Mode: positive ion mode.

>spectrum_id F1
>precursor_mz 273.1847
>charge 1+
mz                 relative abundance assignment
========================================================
91.0542            14                 C7H7+ (loss of C11H18O2)
93.0698            12                 C7H9+ (loss of C11H16O2)
105.0698           16                 C8H9+ (loss of C10H16O2)
117.0697           25                 C9H9+ (loss of C9H16O2)
119.0854           17                 C9H11+ (loss of C9H14O2)
129.0697           14                 C10H9+ (loss of C8H16O2)
131.0854           26                 C10H11+ (loss of C8H14O2)
133.1010           16                 C10H13+ (loss of C8H12O2)
143.0853           14                 C11H11+ (loss of C7H14O2)
145.1010           22                 C11H13+ (loss of C7H12O2)
157.1010           15                 C12H13+ (loss of C6H12O2)
159.1167           21                 C12H15+ (loss of C6H10O2)
171.1167           20                 C13H15+ (loss of C5H10O2)
173.1324           22                 C13H17+ (loss of C5H8O2)
211.1480           11                 C16H19+ (loss of C2H6O2)
213.1635           57                 C16H21+ (loss of C2H4O2)
255.1741           14                 C18H23O+ (loss of H2O)
273.1846           100                C18H25O2+ precursor
Result: Tentatively the lipid FA 18:5;O (C18H26O3, [M+H-H2O]+). Observed at 5.4 min.

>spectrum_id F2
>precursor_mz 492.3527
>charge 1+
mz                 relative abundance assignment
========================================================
60.0811            4                  C3H10N+
69.0701            1
73.0286            4                  C3H5O2+
86.0965            5                  C5H12N+
95.0857            1
103.0384           1
104.1069           100                C5H14NO+
132.1018           24                 C6H14NO2+
178.1071           6                  C7H16NO4+
184.0734           1
252.1443           1
492.3534           58                 C25H50NO8+ precursor
Result: Tentative composition C25H50NO8+. Observed at 5.6 min.

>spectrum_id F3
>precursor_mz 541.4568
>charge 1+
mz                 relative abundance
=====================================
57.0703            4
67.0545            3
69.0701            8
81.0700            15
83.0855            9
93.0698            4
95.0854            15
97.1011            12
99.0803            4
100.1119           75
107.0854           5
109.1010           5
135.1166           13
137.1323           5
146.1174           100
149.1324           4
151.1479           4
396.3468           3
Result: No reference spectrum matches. Formula candidates: C31H61N2O5+ 0.86. Assuming C31H61N2O5+: assigned ions: 149.1324 C11H17+, 146.1174 C7H16NO2+, 137.1323 C10H17+, 135.1166 C10H15+, 109.1010 C8H13+, 107.0854 C8H11+, 100.1119 C6H14N+, 97.1011 C7H13+, 95.0854 C7H11+, 83.0855 C6H11+, 81.0700 C6H9+, 69.0701 C5H9+. Observed at 5.4 min.

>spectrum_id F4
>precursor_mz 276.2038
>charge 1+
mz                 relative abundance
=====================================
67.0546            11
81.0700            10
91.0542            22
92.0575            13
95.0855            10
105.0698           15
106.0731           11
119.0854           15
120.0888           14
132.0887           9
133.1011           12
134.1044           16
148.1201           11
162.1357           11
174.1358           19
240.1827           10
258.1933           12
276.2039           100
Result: Composition C18H27O2+; not identified further. What was isolated is the M+1 isotope of that ion. Observed at 5.6 min.

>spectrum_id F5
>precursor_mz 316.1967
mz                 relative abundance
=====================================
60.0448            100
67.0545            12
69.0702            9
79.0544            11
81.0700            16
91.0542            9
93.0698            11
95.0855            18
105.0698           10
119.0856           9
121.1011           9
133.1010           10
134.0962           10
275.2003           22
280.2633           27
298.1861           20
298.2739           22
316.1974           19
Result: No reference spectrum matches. No confident formula. Precursor loses H2O to 298.1861. Fragments with one fitting formula: 105.0698 C8H9+, 95.0855 C7H11+, 93.0698 C7H9+, 91.0542 C7H7+, 81.0700 C6H9+, 79.0544 C6H7+, 69.0702 C5H9+, 67.0545 C5H7+, 60.0448 C2H6NO+. Observed at 5.6 min.

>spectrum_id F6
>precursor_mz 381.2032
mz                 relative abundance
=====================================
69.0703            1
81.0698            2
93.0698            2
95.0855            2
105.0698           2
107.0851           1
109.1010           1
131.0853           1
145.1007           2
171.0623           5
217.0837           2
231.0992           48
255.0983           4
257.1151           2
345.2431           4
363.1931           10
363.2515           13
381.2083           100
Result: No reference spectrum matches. Formula candidates: C17H34O7P+ 0.68; C22H30NaO4+ 0.19. Top candidate: [M+H]+ of C17H33O7P. Assuming C17H34O7P+: assigned ions: 363.1931 C17H32O6P+, 255.0983 C9H20O6P+, 231.0992 C7H20O6P+, 95.0855 C7H11+, 81.0698 C6H9+. Precursor loses H2O to 363.1931. Observed at 5.6 min.

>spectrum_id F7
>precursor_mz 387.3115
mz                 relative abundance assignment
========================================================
67.0546            9                  C5H7+
72.0810            24                 C4H10N+
79.0544            6                  C6H7+
81.0700            8                  C6H9+
91.0542            10                 C7H7+
93.0699            11                 C7H9+
95.0854            9                  C7H11+
107.0853           7                  C8H11+
114.1026           16                 C5H12N3+
119.0857           6                  C9H11+
131.0857           8                  C10H11+
145.1012           7                  C11H13+
147.1165           6                  C11H15+
219.0990           9
327.2779           6
328.2631           15                 C22H34NO+ (loss of CH5N3)
370.2858           8                  C23H36N3O+ (loss of NH3)
387.3116           100                C23H39N4O+ precursor
Result: C23H39N4O+; most likely C23H38N4O as [M+H]+. No structure assigned. Observed at 5.6 min.

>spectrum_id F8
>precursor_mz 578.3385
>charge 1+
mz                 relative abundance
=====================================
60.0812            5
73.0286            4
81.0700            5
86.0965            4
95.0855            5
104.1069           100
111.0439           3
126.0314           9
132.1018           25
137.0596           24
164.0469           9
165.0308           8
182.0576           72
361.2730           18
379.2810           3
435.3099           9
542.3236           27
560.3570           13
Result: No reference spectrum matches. No confident formula. Fragments with one fitting formula: 137.0596 C8H9O2+, 132.1018 C6H14NO2+, 104.1069 C5H14NO+, 95.0855 C7H11+, 60.0812 C3H10N+. Commonly read as 104.1069 (choline), though other structures fit. Observed at 5.5 min.

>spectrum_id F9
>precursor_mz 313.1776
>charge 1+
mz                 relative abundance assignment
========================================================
71.0858            19                 C5H11+
79.0543            14                 C6H7+
81.0700            16                 C6H9+
91.0542            11                 C7H7+
99.0804            13                 C6H11O+
105.0700           14                 C8H9+
119.0852           11                 C9H11+ (loss of C11H14O3)
131.0854           19                 C10H11+ (loss of C10H14O3)
133.0644           14                 C9H9O+ (loss of C11H16O2)
135.0801           10                 C9H11O+ (loss of C11H14O2)
147.0801           10                 C10H11O+ (loss of C10H14O2)
157.1011           14                 C12H13+ (loss of C8H12O3)
171.1169           10                 C13H15+ (loss of C7H10O3)
181.1011           13                 C14H13+ (loss of C6H12O3)
185.0959           10                 C13H13O+ (loss of C7H12O2)
199.1118           15                 C14H15O+ (loss of C6H10O2)
231.1380           27                 C15H19O2+ (loss of C5H6O)
297.1828           100
Result: Tentative composition C20H25O3+. Observed at 5.6 min.

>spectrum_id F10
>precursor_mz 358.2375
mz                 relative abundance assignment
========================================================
76.0395            100                C2H6NO2+
117.0697           16                 C9H9+
129.0698           15                 C10H9+
131.0854           31                 C10H11+
143.0854           21                 C11H11+
145.1011           22                 C11H13+
148.0038           25
157.1010           21                 C12H13+
159.1168           24                 C12H15+ (loss of C10H17NO3)
169.1012           16                 C13H13+ (loss of C9H19NO3)
171.1167           22                 C13H15+ (loss of C9H17NO3)
183.1167           18                 C14H15+ (loss of C8H17NO3)
185.1324           27                 C14H17+ (loss of C8H15NO3)
199.1477           27                 C15H19+ (loss of C7H13NO3)
223.1482           21                 C17H19+ (loss of C5H13NO3)
265.1949           44                 C20H25+ (loss of C2H7NO3)
283.2054           75                 C20H27O+ (loss of C2H5NO2)
340.1961           25
Result: Tentative composition C22H32NO3+. Observed at 5.6 min.

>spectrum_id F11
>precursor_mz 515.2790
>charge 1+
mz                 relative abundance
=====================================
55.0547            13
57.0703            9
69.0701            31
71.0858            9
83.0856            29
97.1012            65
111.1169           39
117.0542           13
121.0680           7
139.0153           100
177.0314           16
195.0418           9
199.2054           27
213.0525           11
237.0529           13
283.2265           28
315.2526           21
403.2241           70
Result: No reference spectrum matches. No confident formula. Fragments with one fitting formula: 117.0542 C5H9O3+, 111.1169 C8H15+, 97.1012 C7H13+, 83.0856 C6H11+, 71.0858 C5H11+, 69.0701 C5H9+, 57.0703 C4H9+, 55.0547 C4H7+. Observed at 5.5 min.

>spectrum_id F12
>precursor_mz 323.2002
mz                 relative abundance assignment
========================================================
67.0546            24                 C5H7+
69.0702            28                 C5H9+
79.0544            21                 C6H7+
81.0700            34                 C6H9+
93.0699            27                 C7H9+
95.0491            21                 C6H7O+
95.0855            24                 C7H11+
107.0854           19                 C8H11+
133.1011           21                 C10H13+ (loss of C12H14O2)
151.1117           37                 C10H15O+ (loss of C12H12O)
167.0854           20                 C13H11+ (loss of C9H16O2)
181.1013           20                 C14H13+ (loss of C8H14O2)
195.1169           21                 C15H15+ (loss of C7H12O2)
209.1323           24                 C16H17+ (loss of C6H10O2)
263.1794           21                 C20H23+ (loss of C2H4O2)
305.1837           25
305.2400           40
323.1987           100                C22H27O2+ precursor
Result: Tentative composition C22H27O2+. Observed at 5.5 min.

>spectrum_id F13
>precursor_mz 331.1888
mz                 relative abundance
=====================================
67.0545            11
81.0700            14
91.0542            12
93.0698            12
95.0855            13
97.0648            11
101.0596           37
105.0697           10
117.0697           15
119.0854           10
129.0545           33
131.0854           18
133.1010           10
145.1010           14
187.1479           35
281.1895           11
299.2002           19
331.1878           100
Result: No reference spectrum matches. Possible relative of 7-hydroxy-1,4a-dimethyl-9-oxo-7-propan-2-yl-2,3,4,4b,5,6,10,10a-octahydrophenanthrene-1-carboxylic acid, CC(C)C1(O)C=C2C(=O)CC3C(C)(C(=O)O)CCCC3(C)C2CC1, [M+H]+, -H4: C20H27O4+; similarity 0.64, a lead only. No confident formula. Fragments with one fitting formula: 145.1010 C11H13+, 133.1010 C10H13+, 131.0854 C10H11+, 129.0545 C6H9O3+, 119.0854 C9H11+, 117.0697 C9H9+, 105.0697 C8H9+, 101.0596 C5H9O2+, 97.0648 C6H9O+, 95.0855 C7H11+, 93.0698 C7H9+, 91.0542 C7H7+, 81.0700 C6H9+, 67.0545 C5H7+. Commonly read as 91.0542 (benzyl or tropylium), though other structures fit. Observed at 5.6 min.

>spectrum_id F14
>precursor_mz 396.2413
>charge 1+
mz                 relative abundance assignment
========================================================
57.0703            4                  C4H9+
60.0448            100                C2H6NO+
67.0545            10                 C5H7+
69.0702            6                  C5H9+
72.0447            4                  C3H6NO+
79.0545            5                  C6H7+
81.0700            11                 C6H9+
83.0857            6                  C6H11+
91.0542            4
93.0699            5                  C7H9+
95.0855            14                 C7H11+
97.1012            4
109.1011           6                  C8H13+
250.2530           6                  C17H32N+ (loss of CH6O6S)
262.2530           7
280.2634           48
298.2740           55                 C18H36NO2+ (loss of H2O4S)
316.2845           43                 C18H38NO3+ (loss of SO3)
Result: Tentative composition C18H38NO6S+. Likely class: Organic sulfuric acids and derivatives. Observed at 5.5 min.
Chance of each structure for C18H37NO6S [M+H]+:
CCCCCCCCCCCC=CCC(OS(=O)(=O)O)C(O)C(N)CO (0.10)
CC(C)CCCCCCCCC=CCC(OS(=O)(=O)O)C(O)C(N)CO (0.07)
other (0.83)

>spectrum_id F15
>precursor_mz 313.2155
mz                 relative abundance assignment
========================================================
81.0699            17                 C6H9+
117.0698           16                 C9H9+ (loss of C12H20O2)
129.0697           25                 C10H9+ (loss of C11H20O2)
131.0853           16                 C10H11+ (loss of C11H18O2)
143.0853           29                 C11H11+ (loss of C10H18O2)
145.1006           16                 C11H13+ (loss of C10H16O2)
155.0851           15                 C12H11+ (loss of C9H18O2)
157.1012           24                 C12H13+ (loss of C9H16O2)
169.1014           17                 C13H13+ (loss of C8H16O2)
171.1167           26                 C13H15+ (loss of C8H14O2)
183.1166           22                 C14H15+ (loss of C7H14O2)
185.1323           18                 C14H17+ (loss of C7H12O2)
197.1320           17                 C15H17+ (loss of C6H12O2)
239.1791           18                 C18H23+ (loss of C3H6O2)
263.1792           36                 C20H23+ (loss of CH6O2)
281.1897           35                 C20H25O+ (loss of CH4O)
295.1669           100
313.2158           90                 C21H29O2+ precursor
Result: Composition C21H29O2+; not identified further. Observed at 5.6 min.

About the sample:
Source given for the study: environmental samples
MS platform: Q Exactive
Method: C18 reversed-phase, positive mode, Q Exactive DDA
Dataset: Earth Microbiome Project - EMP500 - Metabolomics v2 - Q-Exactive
